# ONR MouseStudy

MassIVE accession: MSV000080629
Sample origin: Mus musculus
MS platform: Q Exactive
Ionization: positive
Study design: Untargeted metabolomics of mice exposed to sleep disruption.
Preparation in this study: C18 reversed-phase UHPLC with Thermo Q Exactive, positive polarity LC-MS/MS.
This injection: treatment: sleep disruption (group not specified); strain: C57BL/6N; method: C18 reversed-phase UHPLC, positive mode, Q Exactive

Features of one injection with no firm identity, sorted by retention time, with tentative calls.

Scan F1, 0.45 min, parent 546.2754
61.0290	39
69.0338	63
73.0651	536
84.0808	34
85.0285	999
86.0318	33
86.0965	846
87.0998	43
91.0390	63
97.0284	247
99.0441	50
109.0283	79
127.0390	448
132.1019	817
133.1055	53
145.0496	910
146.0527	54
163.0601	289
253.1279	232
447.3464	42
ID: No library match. Formula: undetermined. By mass alone: 91.0390 C3H7O3+, 86.0965 C5H12N+, 85.0285 C4H5O2+, 73.0651 C4H9O+, 69.0338 C4H5O+. Often a marker: 86.0965 (leucine or isoleucine immonium); isomers are possible.

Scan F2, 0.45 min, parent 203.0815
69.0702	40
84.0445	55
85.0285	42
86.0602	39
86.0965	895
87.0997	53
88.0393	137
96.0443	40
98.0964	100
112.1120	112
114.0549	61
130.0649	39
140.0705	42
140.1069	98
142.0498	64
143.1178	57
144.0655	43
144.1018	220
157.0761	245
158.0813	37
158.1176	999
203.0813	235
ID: Ion formula C11H11N2O2+; adduct and structure open. This ion alone may not settle the call. Some main peaks are unassigned, so the spectrum may be mixed.

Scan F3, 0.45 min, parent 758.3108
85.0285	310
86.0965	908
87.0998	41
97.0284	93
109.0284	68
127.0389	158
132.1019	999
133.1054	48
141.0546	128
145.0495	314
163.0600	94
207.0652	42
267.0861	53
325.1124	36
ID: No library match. Formula: undetermined. By mass alone: 86.0965 C5H12N+, 85.0285 C4H5O2+. Often a marker: 86.0965 (leucine or isoleucine immonium); isomers are possible.

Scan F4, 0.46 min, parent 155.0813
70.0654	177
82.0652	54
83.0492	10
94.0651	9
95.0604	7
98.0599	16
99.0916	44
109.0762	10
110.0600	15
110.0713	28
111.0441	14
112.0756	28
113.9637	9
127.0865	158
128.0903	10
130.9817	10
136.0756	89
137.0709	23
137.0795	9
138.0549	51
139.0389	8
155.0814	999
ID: Likely Cyclo-prolylglycine, O=C1NCC(=O)N2CCCC12 or a close isomer (C7H10N2O2, [M+H]+). Confidence 0.73.
Structure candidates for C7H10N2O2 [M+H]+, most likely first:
  Cyclo-prolylglycine, O=C1NCC(=O)N2CCCC12 0.46
  not listed 0.54
Assigned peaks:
  70.0654 C4H8N+ (C3H3NO2 lost)
  82.0652 C5H8N+ (C2H3NO2 lost)
  83.0492 C5H7O+ (C2H4N2O lost)
  94.0651 C6H8N+ (CH3NO2 lost)
  95.0604 C5H7N2+ (C2H4O2 lost)
  98.0599 C5H8NO+ (C2H3NO lost)
  99.0916 C5H11N2+ (C2O2 lost)
  109.0762 C6H9N2+ (CH2O2 lost)
  110.0600 C6H8NO+ (CH3NO lost)
  111.0441 C6H7O2+ (CH4N2 lost)
  112.0756 C6H10NO+ (HNCO lost)
  127.0865 C6H11N2O+ (CO lost)
  137.0709 C7H9N2O+ (H2O lost)
  138.0549 C7H8NO2+ (NH3 lost)
  155.0814 C7H11N2O2+ (precursor)

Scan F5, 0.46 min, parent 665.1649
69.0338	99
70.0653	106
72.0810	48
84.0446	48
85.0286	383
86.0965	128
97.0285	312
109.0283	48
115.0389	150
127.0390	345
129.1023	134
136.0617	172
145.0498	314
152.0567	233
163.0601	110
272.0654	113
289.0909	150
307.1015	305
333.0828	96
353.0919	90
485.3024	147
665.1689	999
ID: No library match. Formula: undetermined. By mass alone: 115.0389 C5H7O3+, 86.0965 C5H12N+, 85.0286 C4H5O2+, 84.0446 C4H6NO+, 72.0810 C4H10N+, 70.0653 C4H8N+, 69.0338 C4H5O+. Often a marker: 86.0965 (leucine or isoleucine immonium), 70.0653 (proline immonium); isomers are possible.

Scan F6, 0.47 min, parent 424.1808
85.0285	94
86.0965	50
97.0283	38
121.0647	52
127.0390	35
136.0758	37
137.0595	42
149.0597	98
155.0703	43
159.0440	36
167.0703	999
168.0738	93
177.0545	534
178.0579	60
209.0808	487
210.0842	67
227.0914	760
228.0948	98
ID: Tentatively COc1cc(C(O)C(CO)OC2OC(CO)C(O)C(O)C2O)cc(OC)c1O or a related isomer (C17H26O11, [M+NH4]+). Confidence 0.51.
Structure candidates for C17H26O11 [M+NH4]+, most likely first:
  COc1cc(C(O)C(O)CO)cc(OC)c1OC1OC(CO)C(O)C(O)C1O 0.15
  COc1cc(C(O)C(CO)OC2OC(CO)C(O)C(O)C2O)cc(OC)c1O 0.13
  COc1cc(C(OC2OC(CO)C(O)C(O)C2O)C(O)CO)cc(OC)c1O 0.12
  COc1cc(C(O)C(O)COC2OC(CO)C(O)C(O)C2O)cc(OC)c1O 0.03
  not listed 0.57
Assigned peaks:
  85.0285 C4H5O2+
  121.0647 C8H9O+
  137.0595 C8H9O2+
  149.0597 C9H9O2+
  155.0703 C8H11O3+
  167.0703 C9H11O3+
  177.0545 C10H9O3+
  209.0808 C11H13O4+
  227.0914 C11H15O5+ (C6H15NO6 lost)

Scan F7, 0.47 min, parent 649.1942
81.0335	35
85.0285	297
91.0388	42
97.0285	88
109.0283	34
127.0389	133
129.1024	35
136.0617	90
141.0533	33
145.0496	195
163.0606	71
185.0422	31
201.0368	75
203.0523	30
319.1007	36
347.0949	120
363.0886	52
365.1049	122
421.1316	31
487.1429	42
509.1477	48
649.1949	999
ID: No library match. Formula: undetermined. Losses from the precursor: C6H10O5 to 487.1429. By mass alone: 91.0388 C3H7O3+, 85.0285 C4H5O2+.

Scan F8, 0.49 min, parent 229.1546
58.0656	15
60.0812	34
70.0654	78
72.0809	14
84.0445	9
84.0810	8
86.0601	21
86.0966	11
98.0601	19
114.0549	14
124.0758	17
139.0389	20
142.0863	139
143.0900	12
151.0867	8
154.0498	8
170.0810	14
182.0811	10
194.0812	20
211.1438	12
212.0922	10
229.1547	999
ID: Likely Tmap, CC(C(=O)N1CCCC1C(=O)[O-])[N+](C)(C)C (C11H21N2O3, [M]+). Confidence 0.77.
Structure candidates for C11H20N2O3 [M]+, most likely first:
  Tmap, CC(C(=O)N1CCCC1C(=O)[O-])[N+](C)(C)C 0.77
  not listed 0.23
Assigned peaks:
  58.0656 C3H8N+ (C8H13NO3 lost)
  60.0812 C3H10N+ protonated trimethylamine
  70.0654 C4H8N+ pyrrolinium (proline/pyrrolidine immonium)
  72.0809 C4H10N+ (C7H11NO3 lost)
  84.0445 C4H6NO+ (C7H15NO2 lost)
  84.0810 C5H10N+ (C6H11NO3 lost)
  86.0601 C4H8NO+ (C7H13NO2 lost)
  86.0966 C5H12N+ (C6H9NO3 lost)
  98.0601 C5H8NO+ (C6H13NO2 lost)
  114.0549 C5H8NO2+ (C6H13NO lost)
  124.0758 C7H10NO+ (C4H11NO2 lost)
  142.0863 C7H12NO2+ (C4H9NO lost)
  151.0867 C8H11N2O+ (C3H10O2 lost)
  170.0810 C8H12NO3+ (C3H9N lost)
  211.1438 C11H19N2O2+ (H2O lost)
  229.1547 C11H21N2O3+ (precursor)

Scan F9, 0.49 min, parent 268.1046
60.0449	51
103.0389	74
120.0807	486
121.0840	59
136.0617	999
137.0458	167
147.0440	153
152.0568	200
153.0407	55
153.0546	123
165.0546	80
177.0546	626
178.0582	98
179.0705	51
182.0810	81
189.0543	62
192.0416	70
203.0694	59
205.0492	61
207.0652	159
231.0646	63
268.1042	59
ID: Tentatively Adenosine, Nc1ncnc2c1ncn2C1OC(CO)C(O)C1O or a related isomer (C10H13N5O4, [M+H]+). Confidence 0.59.
Structure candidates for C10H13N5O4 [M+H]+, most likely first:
  Adenosine, Nc1ncnc2c1ncn2C1OC(CO)C(O)C1O 0.28
  not listed 0.72
Assigned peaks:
  60.0449 C2H6NO+
  103.0389 C4H7O3+ (C6H7N5O lost)
  120.0807 C8H10N+ (C2H4N4O4 lost)
  136.0617 C5H6N5+ (C5H8O4 lost)
  137.0458 C5H5N4O+ (C5H9NO3 lost)
  152.0568 C5H6N5O+ (C5H8O3 lost)
  153.0407 C5H5N4O2+ (C5H9NO2 lost)
  207.0652 C9H9N3O3+•
  268.1042 C10H14N5O4+ (precursor)

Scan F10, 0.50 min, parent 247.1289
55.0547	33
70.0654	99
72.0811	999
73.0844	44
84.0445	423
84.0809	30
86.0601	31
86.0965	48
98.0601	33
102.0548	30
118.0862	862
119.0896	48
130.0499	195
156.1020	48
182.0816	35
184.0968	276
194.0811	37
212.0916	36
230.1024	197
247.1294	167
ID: [M+H]+ of C10H18N2O5; best candidate, uncertain: gamma-glutamylvaline, CC(C)C(NC(=O)CCC(N)C(=O)O)C(=O)O. Class: Carboxylic acids and derivatives. Confidence 0.69.
Structure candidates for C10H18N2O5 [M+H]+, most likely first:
  gamma-glutamylvaline, CC(C)C(NC(=O)CCC(N)C(=O)O)C(=O)O 0.69
  2-amino-5-[[(1S)-1-carboxybutyl]amino]-5-oxopentanoic acid, CCCC(NC(=O)CCC(N)C(=O)O)C(=O)O 0.04
  not listed 0.27
Assigned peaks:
  70.0654 C4H8N+ (C6H11NO5 lost)
  72.0811 C4H10N+ (C6H9NO5 lost)
  84.0445 C4H6NO+ (C6H13NO4 lost)
  86.0965 C5H12N+ (C5H7NO5 lost)
  118.0862 C5H12NO2+ (C5H7NO3 lost)
  130.0499 C5H8NO3+ (C5H11NO2 lost)
  156.1020 C8H14NO2+ (C2H5NO3 lost)
  184.0968 C9H14NO3+ (CH5NO2 lost)
  230.1024 C10H16NO5+ (NH3 lost)
  247.1294 C10H19N2O5+ (precursor)

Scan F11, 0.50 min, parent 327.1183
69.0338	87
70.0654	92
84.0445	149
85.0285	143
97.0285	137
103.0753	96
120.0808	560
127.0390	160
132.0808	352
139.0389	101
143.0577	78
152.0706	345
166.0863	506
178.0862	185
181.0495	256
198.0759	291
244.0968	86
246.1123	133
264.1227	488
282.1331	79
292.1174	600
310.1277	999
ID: Ion formula C14H19N2O7+; adduct and structure open. A better scan would help confirm this. Confidence 0.98.
Assigned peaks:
  69.0338 C4H5O+
  70.0654 C4H8N+
  84.0445 C4H6NO+
  85.0285 C4H5O2+
  97.0285 C5H5O2+
  103.0753 C5H11O2+
  120.0808 C8H10N+
  127.0390 C6H7O3+
  132.0808 C9H10N+ (C5H9NO7 lost)
  139.0389 C7H7O3+ (C7H12N2O4 lost)
  152.0706 C8H10NO2+ (C6H9NO5 lost)
  166.0863 C9H12NO2+ (C5H7NO5 lost)
  178.0862 C10H12NO2+ (C4H7NO5 lost)
  181.0495 C9H9O4+ (C5H10N2O3 lost)
  198.0759 C9H12NO4+ (C5H7NO3 lost)

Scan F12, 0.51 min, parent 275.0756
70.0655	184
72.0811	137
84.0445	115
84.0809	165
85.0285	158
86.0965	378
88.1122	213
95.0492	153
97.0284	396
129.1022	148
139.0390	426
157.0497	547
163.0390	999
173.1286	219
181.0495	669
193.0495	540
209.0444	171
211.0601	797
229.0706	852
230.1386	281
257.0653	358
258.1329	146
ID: Ion C10H12N4NaO4+, likely [M+Na]+ of C10H12N4O4; structure open. A better scan would help confirm this. Confidence 0.82.
Structure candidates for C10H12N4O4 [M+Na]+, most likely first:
  Deoxyinosine, O=c1[nH]cnc2c1ncn2C1CC(O)C(CO)O1 0.23
  not listed 0.77
Assigned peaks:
  70.0655 C4H8N+
  72.0811 C4H10N+
  84.0445 C4H6NO+ (C6H6N3NaO3 lost)
  84.0809 C5H10N+ (C5H2N3NaO4 lost)
  85.0285 C4H5O2+ (C6H7N4NaO2 lost)
  95.0492 C6H7O+ (C4H5N4NaO3 lost)
  97.0284 C5H5O2+ (C5H7N4NaO2 lost)
  139.0390 C7H7O3+ (C3H5N4NaO lost)
  157.0497 C7H9O4+ (C3H3N4Na lost)
  211.0601 C9H8N4NaO+ (CH2O2 + H2O lost)
  229.0706 C9H10N4NaO2+ (CH2O2 lost)
  257.0653 C10H10N4NaO3+ (H2O lost)

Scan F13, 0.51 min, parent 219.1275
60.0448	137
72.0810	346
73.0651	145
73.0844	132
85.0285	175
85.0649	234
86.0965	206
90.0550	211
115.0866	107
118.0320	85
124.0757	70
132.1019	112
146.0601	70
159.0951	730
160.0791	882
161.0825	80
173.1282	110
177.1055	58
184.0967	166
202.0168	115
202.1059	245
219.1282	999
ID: Best ion formula, uncertain: C8H19N4OS+. The call may need more than this one scan. Confidence 0.75.
Assigned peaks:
  60.0448 C2H6NO+ (C6H13N3S lost)
  72.0810 C4H10N+ (C4H9N3OS lost)
  73.0651 C4H9O+ (C4H10N4S lost)
  85.0649 C5H9O+ (C3H10N4S lost)
  86.0965 C5H12N+ (C3H7N3OS lost)
  115.0866 C5H11N2O+ (C3H8N2S lost)
  118.0320 C4H8NOS+ (C4H11N3 lost)
  124.0757 C7H10NO+ (CH9N3S lost)
  159.0951 C7H15N2S+ (CH4N2O lost)
  160.0791 C7H14NOS+ (CH5N3 lost)
  177.1055 C7H17N2OS+ (CH2N2 lost)
  219.1282 C8H19N4OS+ (precursor)

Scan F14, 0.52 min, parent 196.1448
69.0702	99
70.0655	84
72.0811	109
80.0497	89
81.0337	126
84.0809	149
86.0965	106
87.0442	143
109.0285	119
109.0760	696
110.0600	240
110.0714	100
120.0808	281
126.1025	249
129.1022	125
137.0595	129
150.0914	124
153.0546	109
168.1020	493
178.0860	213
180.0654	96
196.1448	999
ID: Best ion formula, uncertain: C10H18N3O+. Confidence 0.70.
Assigned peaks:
  69.0702 C5H9+ (C5H9N3O lost)
  70.0655 C4H8N+ (C6H10N2O lost)
  72.0811 C4H10N+ (C6H8N2O lost)
  80.0497 C5H6N+ (C5H12N2O lost)
  81.0337 C5H5O+ (C5H13N3 lost)
  84.0809 C5H10N+ (C5H8N2O lost)
  86.0965 C5H12N+ (C5H6N2O lost)
  109.0760 C6H9N2+ (C4H9NO lost)
  110.0600 C6H8NO+ (C4H10N2 lost)
  110.0714 C5H8N3+ (C5H10O lost)
  120.0808 C8H10N+ (C2H8N2O lost)
  126.1025 C6H12N3+ (C4H6O lost)
  129.1022 C6H13N2O+ (C4H5N lost)
  150.0914 C9H12NO+ (CH6N2 lost)
  196.1448 C10H18N3O+ (precursor)

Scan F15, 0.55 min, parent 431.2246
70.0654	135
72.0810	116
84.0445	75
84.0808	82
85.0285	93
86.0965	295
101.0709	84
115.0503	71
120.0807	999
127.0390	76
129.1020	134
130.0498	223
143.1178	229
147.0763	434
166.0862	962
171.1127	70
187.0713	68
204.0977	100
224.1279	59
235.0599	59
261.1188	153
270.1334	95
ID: Ion C17H31N6O7+, likely [M+H]+ of C17H30N6O7; structure open. Class: Polypeptides. A better scan would help confirm this. Confidence 0.89.
Structure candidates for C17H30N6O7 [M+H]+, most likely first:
  CC(C)CC(NC(=O)C(N)CC(N)=O)C(=O)NC(CCC(N)=O)C(=O)NCC(=O)O 0.07
  CCC(C)C(NC(=O)C(N)CC(N)=O)C(=O)NC(CCC(N)=O)C(=O)NCC(=O)O (in silico) 0.04
  not listed 0.89
Assigned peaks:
  70.0654 C4H8N+
  72.0810 C4H10N+
  84.0445 C4H6NO+
  84.0808 C5H10N+
  85.0285 C4H5O2+
  86.0965 C5H12N+
  101.0709 C4H9N2O+
  115.0503 C4H7N2O2+
  120.0807 C8H10N+
  127.0390 C6H7O3+
  129.1020 C6H13N2O+
  130.0498 C5H8NO3+
  143.1178 C7H15N2O+
  147.0763 C5H11N2O3+
  166.0862 C9H12NO2+
  171.1127 C8H15N2O2+
  187.0713 C7H11N2O4+
  204.0977 C7H14N3O4+
  224.1279 C12H18NO3+
  261.1188 C9H17N4O5+ (C8H14N2O2 lost)

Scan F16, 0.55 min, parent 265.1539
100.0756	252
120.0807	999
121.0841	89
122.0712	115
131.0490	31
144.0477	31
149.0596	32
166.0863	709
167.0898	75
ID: Tentatively 2-(5-aminopentanoylamino)-3-phenylpropanoic acid, NCCCCC(=O)NC(Cc1ccccc1)C(=O)O or a related isomer (C14H20N2O3, [M+H]+). Confidence 0.52.
Structure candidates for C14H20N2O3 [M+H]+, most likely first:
  2-(5-aminopentanoylamino)-3-phenylpropanoic acid, NCCCCC(=O)NC(Cc1ccccc1)C(=O)O 0.24
  2-(4-aminopentanoylamino)-3-phenylpropanoic acid, CC(N)CCC(=O)NC(Cc1ccccc1)C(=O)O 0.11
  2-[(4-amino-2-methylbutanoyl)amino]-3-phenylpropanoic acid, CC(CCN)C(=O)NC(Cc1ccccc1)C(=O)O 0.04
  not listed 0.61
Assigned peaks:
  100.0756 C5H10NO+ (C9H11NO2 lost)
  120.0807 C8H10N+ (C6H11NO3 lost)
  166.0863 C9H12NO2+ (C5H9NO lost)

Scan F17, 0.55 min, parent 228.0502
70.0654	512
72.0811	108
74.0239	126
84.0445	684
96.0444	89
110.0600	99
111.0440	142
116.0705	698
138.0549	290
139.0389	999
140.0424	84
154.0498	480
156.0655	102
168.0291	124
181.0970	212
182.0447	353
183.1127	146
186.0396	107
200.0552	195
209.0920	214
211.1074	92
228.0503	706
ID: Best ion formula, uncertain: C9H10NO6+. Confidence 0.76.
Assigned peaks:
  74.0239 C2H4NO2+ (C7H6O4 lost)
  84.0445 C4H6NO+ (C5H4O5 lost)
  96.0444 C5H6NO+ (C4H4O5 lost)
  110.0600 C6H8NO+ (C3H2O5 lost)
  111.0440 C6H7O2+ (C3H3NO4 lost)
  138.0549 C7H8NO2+ (C2H2O4 lost)
  139.0389 C7H7O3+ (C2H3NO3 lost)
  154.0498 C7H8NO3+ (C2H2O3 lost)
  156.0655 C7H10NO3+ (C2O3 lost)
  168.0291 C7H6NO4+ (C2H4O2 lost)
  182.0447 C8H8NO4+ (CH2O2 lost)
  186.0396 C7H8NO5+ (C2H2O lost)
  200.0552 C8H10NO5+ (CO lost)
  228.0503 C9H10NO6+ (precursor)

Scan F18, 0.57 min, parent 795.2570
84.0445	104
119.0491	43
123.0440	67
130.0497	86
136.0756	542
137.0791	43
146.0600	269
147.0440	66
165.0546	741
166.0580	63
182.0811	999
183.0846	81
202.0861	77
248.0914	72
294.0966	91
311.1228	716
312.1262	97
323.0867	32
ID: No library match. Formula: undetermined. By mass alone: 130.0497 C5H8NO3+, 84.0445 C4H6NO+.

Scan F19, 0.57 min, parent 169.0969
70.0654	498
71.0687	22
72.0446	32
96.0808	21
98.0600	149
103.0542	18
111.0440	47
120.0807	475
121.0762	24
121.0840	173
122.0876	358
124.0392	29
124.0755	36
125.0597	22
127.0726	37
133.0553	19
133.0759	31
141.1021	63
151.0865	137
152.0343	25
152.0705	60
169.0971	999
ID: Ion C8H13N2O2+, likely [M+H]+ of C8H12N2O2; structure open.

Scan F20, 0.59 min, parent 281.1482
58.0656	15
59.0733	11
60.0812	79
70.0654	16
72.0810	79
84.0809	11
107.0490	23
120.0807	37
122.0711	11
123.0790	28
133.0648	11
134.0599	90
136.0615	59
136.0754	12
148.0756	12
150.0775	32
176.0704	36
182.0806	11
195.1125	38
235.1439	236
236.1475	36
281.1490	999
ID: Ion formula C14H21N2O4+; adduct and structure open. Class: Carboxylic acids and derivatives. Confidence 0.98.
Structure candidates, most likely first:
  C[N+](C)(C)CC(=O)NC(Cc1ccc(O)cc1)C(=O)O as [M]+ 0.30
  Val-Tyr, CC(C)C(N)C(=O)NC(Cc1ccc(O)cc1)C(=O)O as [M+H]+ 0.09
  not listed 0.61
Assigned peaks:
  58.0656 C3H8N+
  60.0812 C3H10N+
  70.0654 C4H8N+
  72.0810 C4H10N+
  84.0809 C5H10N+ (C9H11NO4 lost)
  107.0490 C7H7O+ (C7H14N2O3 lost)
  120.0807 C8H10N+ (C6H11NO4 lost)
  133.0648 C9H9O+ (C5H12N2O3 lost)
  134.0599 C8H8NO+ (C6H13NO3 lost)
  136.0754 C8H10NO+ (C6H11NO3 lost)
  148.0756 C9H10NO+ (C5H11NO3 lost)
  176.0704 C10H10NO2+ (C4H11NO2 lost)
  182.0806 C9H12NO3+ (C5H9NO lost)
  195.1125 C10H15N2O2+ (C4H6O2 lost)
  235.1439 C13H19N2O2+ (CH2O2 lost)
  281.1490 C14H21N2O4+ (precursor)

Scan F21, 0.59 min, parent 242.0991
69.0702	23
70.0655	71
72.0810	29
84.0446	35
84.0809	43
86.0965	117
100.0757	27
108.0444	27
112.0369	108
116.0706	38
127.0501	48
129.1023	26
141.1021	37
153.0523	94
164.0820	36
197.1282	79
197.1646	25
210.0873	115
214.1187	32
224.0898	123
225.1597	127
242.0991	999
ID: Ion C9H17NNaO5+, likely [M+Na]+ of C9H17NO5; structure open. Confidence 0.96.
Structure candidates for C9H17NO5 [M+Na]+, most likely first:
  pantothenic acid, CC(C)(CO)C(O)C(=O)NCCC(=O)O 0.27
  not listed 0.73
Assigned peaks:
  69.0702 C5H9+ (C4H8NNaO5 lost)
  70.0655 C4H8N+ (C5H9NaO5 lost)
  72.0810 C4H10N+ (C5H7NaO5 lost)
  84.0446 C4H6NO+ (C5H11NaO4 lost)
  84.0809 C5H10N+ (C4H7NaO5 lost)
  86.0965 C5H12N+ (C4H5NaO5 lost)
  100.0757 C5H10NO+ (C4H7NaO4 lost)
  108.0444 C6H6NO+ (C3H11NaO4 lost)
  112.0369 C3H7NNaO2+ (C6H10O3 lost)
  116.0706 C5H10NO2+ (C4H7NaO3 lost)
  153.0523 C6H10NaO3+ (C3H7NO2 lost)
  224.0898 C9H15NNaO4+ (H2O lost)
  242.0991 C9H17NNaO5+ (precursor)

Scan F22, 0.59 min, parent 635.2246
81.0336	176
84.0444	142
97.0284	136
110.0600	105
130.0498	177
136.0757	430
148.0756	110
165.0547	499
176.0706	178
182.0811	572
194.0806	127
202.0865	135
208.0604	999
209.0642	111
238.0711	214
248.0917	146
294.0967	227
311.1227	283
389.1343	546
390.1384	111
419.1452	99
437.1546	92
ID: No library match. Formula: undetermined. By mass alone: 130.0498 C5H8NO3+, 84.0444 C4H6NO+.
